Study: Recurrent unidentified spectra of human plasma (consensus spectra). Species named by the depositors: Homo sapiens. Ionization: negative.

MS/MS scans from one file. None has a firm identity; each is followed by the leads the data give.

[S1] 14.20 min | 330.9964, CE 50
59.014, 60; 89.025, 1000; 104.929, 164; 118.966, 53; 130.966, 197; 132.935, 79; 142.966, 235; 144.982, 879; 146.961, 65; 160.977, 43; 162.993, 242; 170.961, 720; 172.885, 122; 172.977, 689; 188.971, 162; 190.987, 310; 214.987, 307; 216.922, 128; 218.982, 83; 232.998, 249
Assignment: Likely inorganic or metal-containing ion.

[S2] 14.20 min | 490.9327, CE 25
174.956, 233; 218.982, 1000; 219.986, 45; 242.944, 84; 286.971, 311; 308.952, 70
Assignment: Likely inorganic or metal-containing ion.

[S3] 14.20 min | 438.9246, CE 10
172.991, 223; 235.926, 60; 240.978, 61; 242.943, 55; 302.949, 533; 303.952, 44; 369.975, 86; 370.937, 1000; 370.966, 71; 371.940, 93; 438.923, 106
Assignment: Likely inorganic or metal-containing ion.

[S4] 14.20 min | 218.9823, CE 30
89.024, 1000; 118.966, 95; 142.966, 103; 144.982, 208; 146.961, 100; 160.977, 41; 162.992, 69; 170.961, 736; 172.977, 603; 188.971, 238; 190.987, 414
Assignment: Likely inorganic or metal-containing ion.

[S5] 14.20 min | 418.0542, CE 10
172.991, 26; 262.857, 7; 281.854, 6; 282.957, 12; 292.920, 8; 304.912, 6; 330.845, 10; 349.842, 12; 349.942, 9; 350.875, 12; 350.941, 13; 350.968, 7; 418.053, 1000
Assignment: Likely inorganic or metal-containing ion.

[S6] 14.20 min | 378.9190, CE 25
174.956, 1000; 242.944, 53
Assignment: Likely inorganic or metal-containing ion.

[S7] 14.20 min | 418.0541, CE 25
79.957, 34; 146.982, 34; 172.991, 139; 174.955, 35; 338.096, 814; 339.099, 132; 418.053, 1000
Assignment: Neutral losses: SO3 to 338.096. Tentative formulas, best first: C18H16N3O5S2-, score 0.54. If right, neutral C18H17N3O5S2, [M-H]-. If C18H16N3O5S2-: fragments: 338.096 C18H16N3O2S-, 172.991 C6H5O4S-.

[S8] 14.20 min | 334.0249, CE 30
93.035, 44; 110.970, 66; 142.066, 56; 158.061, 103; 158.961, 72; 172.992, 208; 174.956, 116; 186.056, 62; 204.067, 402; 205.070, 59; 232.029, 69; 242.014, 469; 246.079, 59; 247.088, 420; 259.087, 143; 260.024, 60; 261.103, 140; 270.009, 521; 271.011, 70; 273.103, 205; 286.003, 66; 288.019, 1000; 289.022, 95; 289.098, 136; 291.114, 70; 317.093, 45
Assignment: Neutral losses: CH2O2 to 288.019, CH2O2 + H2O to 270.009. Low-mass fragments fit 142.066 C10H8N-.

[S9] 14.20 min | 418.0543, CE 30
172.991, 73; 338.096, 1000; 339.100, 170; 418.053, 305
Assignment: Neutral losses: SO3 to 338.096. Tentative formulas, best first: C18H16N3O5S2-, score 0.14; C15H17FN3O6S2-, score 0.08.

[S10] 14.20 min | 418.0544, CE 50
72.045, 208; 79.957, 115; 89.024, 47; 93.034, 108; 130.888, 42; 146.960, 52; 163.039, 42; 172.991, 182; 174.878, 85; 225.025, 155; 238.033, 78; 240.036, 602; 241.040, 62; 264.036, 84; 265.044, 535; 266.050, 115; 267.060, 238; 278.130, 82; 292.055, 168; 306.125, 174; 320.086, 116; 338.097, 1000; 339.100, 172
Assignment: Neutral losses: SO3 to 338.097. Low-mass fragments fit 93.034 C6H5O-, 72.045 C3H6NO-. Tentative formulas, best first: C18H16N3O5S2-, score 0.21.

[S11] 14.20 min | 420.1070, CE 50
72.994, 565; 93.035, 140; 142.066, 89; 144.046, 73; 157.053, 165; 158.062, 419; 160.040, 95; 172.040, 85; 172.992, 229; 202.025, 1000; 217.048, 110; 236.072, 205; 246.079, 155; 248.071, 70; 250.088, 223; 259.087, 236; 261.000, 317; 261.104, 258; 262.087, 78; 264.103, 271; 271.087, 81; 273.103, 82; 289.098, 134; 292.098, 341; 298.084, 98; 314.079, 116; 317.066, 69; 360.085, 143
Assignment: Neutral losses: C2H4O2 to 360.085. Low-mass fragments fit 142.066 C10H8N-, 93.035 C6H5O-, 72.994 C2HO3-.

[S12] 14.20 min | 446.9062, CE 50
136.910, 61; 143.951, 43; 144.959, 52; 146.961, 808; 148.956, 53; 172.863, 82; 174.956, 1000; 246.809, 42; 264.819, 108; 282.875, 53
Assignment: Likely inorganic or metal-containing ion.

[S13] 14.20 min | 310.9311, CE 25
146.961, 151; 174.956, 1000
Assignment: Likely inorganic or metal-containing ion.

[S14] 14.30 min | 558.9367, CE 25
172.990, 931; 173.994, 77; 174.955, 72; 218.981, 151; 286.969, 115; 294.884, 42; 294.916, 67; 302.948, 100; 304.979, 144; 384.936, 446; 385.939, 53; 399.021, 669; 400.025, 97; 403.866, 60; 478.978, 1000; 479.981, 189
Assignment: Likely inorganic or metal-containing ion. This scan alone may not settle the call.

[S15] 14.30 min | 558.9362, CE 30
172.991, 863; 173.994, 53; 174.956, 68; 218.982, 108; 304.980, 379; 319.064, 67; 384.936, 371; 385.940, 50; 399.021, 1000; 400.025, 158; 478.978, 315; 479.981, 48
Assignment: Likely inorganic or metal-containing ion. This scan alone may not settle the call.

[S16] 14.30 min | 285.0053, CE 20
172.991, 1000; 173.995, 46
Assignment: Tentative formulas, best first: C12H5ClF3N2O-, score 0.22.

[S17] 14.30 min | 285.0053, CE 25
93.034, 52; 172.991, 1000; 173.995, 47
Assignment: Low-mass fragments fit 93.034 C6H5O-. Tentative formulas, best first: C12H5ClF3N2O-, score 0.22.

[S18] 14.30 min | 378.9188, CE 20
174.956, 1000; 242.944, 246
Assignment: Likely inorganic or metal-containing ion.

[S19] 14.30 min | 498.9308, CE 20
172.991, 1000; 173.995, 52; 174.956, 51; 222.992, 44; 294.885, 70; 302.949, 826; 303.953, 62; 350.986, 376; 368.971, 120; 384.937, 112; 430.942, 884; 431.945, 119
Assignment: Likely inorganic or metal-containing ion.
